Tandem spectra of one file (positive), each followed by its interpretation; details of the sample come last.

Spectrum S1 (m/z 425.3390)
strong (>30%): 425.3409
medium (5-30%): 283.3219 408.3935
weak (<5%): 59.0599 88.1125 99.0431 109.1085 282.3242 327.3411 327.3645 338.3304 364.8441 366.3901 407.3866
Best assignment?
Fragments with one fitting formula: 88.1125 C5H14N+, 59.0599 C2H7N2+. Elutes at 302 s.

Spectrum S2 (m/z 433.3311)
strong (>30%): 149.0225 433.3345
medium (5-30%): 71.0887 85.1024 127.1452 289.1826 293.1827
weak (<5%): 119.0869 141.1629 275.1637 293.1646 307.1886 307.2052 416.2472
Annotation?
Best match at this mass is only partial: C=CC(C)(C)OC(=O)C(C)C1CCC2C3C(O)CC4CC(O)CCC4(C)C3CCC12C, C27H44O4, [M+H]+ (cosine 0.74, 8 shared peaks). Formula candidates: C27H45O4+ (score 0.19, explains 35%). Fragments with one fitting formula: 141.1629 C10H21+. Elutes at 303 s.

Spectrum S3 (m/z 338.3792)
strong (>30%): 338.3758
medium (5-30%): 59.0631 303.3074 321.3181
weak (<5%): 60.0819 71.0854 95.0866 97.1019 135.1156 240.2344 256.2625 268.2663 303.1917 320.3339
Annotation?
Best ion formula, uncertain: C23H48N+. Another ion of the same compound would help confirm this. Elutes at 307 s.

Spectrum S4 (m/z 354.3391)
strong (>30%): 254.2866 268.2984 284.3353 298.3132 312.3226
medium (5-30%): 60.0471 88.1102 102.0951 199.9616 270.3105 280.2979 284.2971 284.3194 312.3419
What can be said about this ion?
Best ion formula, uncertain: C22H44NO2+. A better scan would help confirm this. Elutes at 307 s.

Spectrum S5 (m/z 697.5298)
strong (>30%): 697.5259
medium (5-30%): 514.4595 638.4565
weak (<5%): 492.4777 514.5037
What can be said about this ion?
Ion formula C37H75N2NaO6P+; adduct and structure open. Elutes at 309 s.

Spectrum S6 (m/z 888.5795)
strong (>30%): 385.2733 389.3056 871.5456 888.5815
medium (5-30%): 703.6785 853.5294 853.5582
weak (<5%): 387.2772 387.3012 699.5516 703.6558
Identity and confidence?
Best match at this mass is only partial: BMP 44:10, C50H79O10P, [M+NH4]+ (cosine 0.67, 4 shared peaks). Neutral losses: NH3 to 871.5456. Elutes at 309 s.

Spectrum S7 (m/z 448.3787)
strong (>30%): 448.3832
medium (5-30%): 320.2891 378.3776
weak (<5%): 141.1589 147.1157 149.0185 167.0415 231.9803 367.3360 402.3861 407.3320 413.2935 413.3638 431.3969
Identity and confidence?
Unknown. Elutes at 311 s.

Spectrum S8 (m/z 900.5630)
strong (>30%): 623.5053
medium (5-30%): 883.5355 [C47H80O13P+] 900.5657 [C47H83NO13P+ (precursor)]
Identity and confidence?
Best ion formula, uncertain: C47H83NO13P+. Class: Glycerophospholipids. Estimated probability 0.90. Elutes at 311 s.

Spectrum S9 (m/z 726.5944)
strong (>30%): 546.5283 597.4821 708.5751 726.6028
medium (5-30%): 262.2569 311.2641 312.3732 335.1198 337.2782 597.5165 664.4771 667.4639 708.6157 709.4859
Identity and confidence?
Best ion formula, uncertain: C42H80NO8+. A better scan would help confirm this. Elutes at 313 s.

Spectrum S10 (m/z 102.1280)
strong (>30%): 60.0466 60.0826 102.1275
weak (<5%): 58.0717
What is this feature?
Best ion formula, uncertain: C6H16N+. Elutes at 315 s.

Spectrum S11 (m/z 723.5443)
strong (>30%): 723.5416 [C39H77N2NaO6P+ (precursor)]
medium (5-30%): 540.4741 664.4689 [C36H68NNaO6P+]
weak (<5%): 500.4911
Identity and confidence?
Likely formula C39H77N2O6P ([M+Na]+, ion C39H77N2NaO6P+). Class: Sphingolipids. Estimated probability 0.82. Elutes at 316 s.

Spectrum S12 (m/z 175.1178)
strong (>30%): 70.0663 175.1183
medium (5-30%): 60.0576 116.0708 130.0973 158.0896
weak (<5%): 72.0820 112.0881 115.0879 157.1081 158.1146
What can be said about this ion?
Neutral losses: NH3 to 158.0896. Fragments with one fitting formula: 116.0708 C5H10NO2+. Elutes at 317 s.

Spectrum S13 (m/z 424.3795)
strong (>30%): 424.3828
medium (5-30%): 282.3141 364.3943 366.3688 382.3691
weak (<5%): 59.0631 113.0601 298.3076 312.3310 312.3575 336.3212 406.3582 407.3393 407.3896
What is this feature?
Formula candidates: C26H50NO3+ (score 0.47, explains 39%). Fragments with one fitting formula: 113.0601 C6H9O2+. Elutes at 318 s.

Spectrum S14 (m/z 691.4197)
strong (>30%): 301.1407 [C16H22NaO4+] 413.2670 691.4214 [C40H60NaO8+ (precursor)]
weak (<5%): 352.3498
Identity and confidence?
Best ion formula, uncertain: C40H60NaO8+. Estimated probability 0.65. Elutes at 319 s.

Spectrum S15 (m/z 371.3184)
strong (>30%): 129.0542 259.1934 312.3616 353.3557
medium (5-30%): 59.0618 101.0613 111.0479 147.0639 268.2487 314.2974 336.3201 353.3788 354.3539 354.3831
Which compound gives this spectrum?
Ion formula C22H43O4+; adduct and structure open. A better scan would help confirm this. Elutes at 320 s.

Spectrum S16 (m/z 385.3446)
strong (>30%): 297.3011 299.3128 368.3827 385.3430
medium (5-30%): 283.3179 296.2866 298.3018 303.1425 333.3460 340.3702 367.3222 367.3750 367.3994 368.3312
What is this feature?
Best ion formula, uncertain: C27H45O+. A better scan would help confirm this. Elutes at 320 s.

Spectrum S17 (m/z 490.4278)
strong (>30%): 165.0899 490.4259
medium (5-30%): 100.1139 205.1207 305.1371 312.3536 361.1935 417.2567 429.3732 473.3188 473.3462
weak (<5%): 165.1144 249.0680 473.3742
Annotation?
Ion formula C31H56NO3+; adduct and structure open. A better scan would help confirm this. Elutes at 321 s.

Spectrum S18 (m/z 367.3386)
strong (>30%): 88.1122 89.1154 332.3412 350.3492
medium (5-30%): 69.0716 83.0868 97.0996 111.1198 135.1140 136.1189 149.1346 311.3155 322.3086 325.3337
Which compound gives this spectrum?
Fragments with one fitting formula: 88.1122 C5H14N+. Elutes at 323 s.

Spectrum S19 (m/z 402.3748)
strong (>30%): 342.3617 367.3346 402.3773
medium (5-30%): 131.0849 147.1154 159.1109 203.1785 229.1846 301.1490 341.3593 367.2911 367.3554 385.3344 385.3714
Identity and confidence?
Neutral losses: H2O + NH3 to 367.3346. Fragments with one fitting formula: 131.0849 C10H11+. Elutes at 324 s.

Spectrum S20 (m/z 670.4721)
strong (>30%): 653.4434 [C40H61O7+] 670.4690 [C40H64NO7+ (precursor)]
medium (5-30%): 119.0849 [C9H11+] 413.3277 533.3853
weak (<5%): 385.2910 515.3729 519.3711
Which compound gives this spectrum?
Likely formula C40H60O7 ([M+NH4]+, ion C40H64NO7+). Estimated probability 0.79. Elutes at 324 s.
Structure candidates for C40H60O7 [M+NH4]+, most likely first: CCCCCCCCCCCCCCCCCC(=O)OCC(O)C1OC(c2ccc(C)cc2)OC2COC(c3ccc(C)cc3)OC21: 0.30 | CCCCCCCCCCCCCCCCCC(=O)OCC(O)C1OC(c2ccc(C)c(C)c2)OC2COC(c3ccccc3)OC21 (in silico): 0.03 | CCCCCCCCCCCCCCCC(=O)OCC(O)C1OC(c2ccc(CC)cc2)OC2COC(c3ccc(CC)cc3)OC21 (in silico): 0.03 | none of these: 0.64

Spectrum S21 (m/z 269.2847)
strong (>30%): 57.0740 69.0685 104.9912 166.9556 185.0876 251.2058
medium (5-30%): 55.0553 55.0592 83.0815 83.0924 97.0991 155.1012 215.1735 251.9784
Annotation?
Likely formula C18H36O ([M+H]+, ion C18H37O+). Elutes at 325 s.

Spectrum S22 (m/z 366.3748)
strong (>30%): 88.1125 [C5H14N+] 366.3737 [C24H48NO+ (precursor)]
medium (5-30%): 331.3361 [C24H43+] 349.3459 [C24H45O+]
weak (<5%): 83.0861 97.1005 135.1161 149.1325 279.0952 282.2824 296.2979
Annotation?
Tentatively N-pentylnonadec-9-enamide, CCCCCCCCCC=CCCCCCCCC(=O)NCCCCC or a related isomer (C24H47NO, [M+H]+). Estimated probability 0.51. Elutes at 325 s.
Structure candidates for C24H47NO [M+H]+, most likely first: N-pentylnonadec-9-enamide, CCCCCCCCCC=CCCCCCCCC(=O)NCCCCC: 0.15 | none of these: 0.85

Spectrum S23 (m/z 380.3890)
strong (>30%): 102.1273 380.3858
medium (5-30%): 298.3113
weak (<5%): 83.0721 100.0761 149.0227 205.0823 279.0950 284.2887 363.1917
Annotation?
Formula candidates: C25H50NO+ (score 0.72, explains 47%). Top candidate: [M+H]+ of C25H49NO. Assuming C25H50NO+: main product ions: 298.3113 C19H40NO+, 102.1273 C6H16N+. Elutes at 326 s.

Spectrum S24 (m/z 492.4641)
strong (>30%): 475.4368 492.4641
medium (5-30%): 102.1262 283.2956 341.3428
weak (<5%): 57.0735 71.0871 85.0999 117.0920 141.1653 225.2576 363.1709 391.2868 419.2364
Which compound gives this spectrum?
Neutral losses: NH3 to 475.4368. Elutes at 326 s.

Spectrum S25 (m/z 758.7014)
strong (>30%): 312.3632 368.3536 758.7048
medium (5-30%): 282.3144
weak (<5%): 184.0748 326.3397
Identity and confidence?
Formula candidates: C49H92NO4+ (score 0.37, explains 91%). Elutes at 328 s.

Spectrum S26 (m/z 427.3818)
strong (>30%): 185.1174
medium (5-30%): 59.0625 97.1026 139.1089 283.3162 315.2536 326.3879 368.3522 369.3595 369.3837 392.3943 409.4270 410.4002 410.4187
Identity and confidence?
Ion formula C26H51O4+; adduct and structure open. A better scan would help confirm this. Elutes at 330 s.

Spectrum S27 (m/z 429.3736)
strong (>30%): 429.3727 [C29H49O2+ (precursor)]
medium (5-30%): 165.0903 [C10H13O2+]
weak (<5%): 149.0942 163.1099 175.1096 177.0906 [C11H13O2+] 191.1066 [C12H15O2+] 205.1217 [C13H17O2+] 219.1320 247.1759 373.3234 383.3357 401.3389 [C27H45O2+] 412.3828
Identity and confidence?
Ion formula C29H49O2+; adduct and structure open. Class: Prenol lipids. A better scan would help confirm this. Estimated probability 0.97. Elutes at 330 s.
Structure candidates for C29H48O2 [M+H]+, most likely first: Cc1c(C)c2c(c(C)c1O)C=CC(C)(CCCC(C)CCCC(C)CCCC(C)C)O2: 0.24 | C=C(C)C(CCC(C)CCCC(C)C)CCC1(C)CCc2c(C)c(O)c(C)c(C)c2O1: 0.04 | none of these: 0.72

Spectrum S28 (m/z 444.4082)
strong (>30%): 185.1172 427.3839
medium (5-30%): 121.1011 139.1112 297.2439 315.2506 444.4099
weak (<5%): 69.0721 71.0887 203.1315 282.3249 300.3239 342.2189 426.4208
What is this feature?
Best ion formula, uncertain: C26H54NO4+. Another ion of the same compound would help confirm this. Elutes at 331 s.

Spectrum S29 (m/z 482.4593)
strong (>30%): 264.2690 [C18H34N+] 464.4483 [C30H58NO2+] 482.4620
medium (5-30%): 252.2707 282.2841 312.3647 446.4309
weak (<5%): 149.1370 465.4114 465.4575
Annotation?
Tentatively the lipid Cer 30:1;O2 (C30H59NO3, [M+H]+). A better scan would help confirm this. Estimated probability 0.52. Elutes at 331 s.

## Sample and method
Sample origin: Mus musculus
Run details: time: 24 weeks of age; treatment: high-fat diet plus streptozotocin, diet reversed to control; strain: C57BL/6; material: dorsal root ganglia
Data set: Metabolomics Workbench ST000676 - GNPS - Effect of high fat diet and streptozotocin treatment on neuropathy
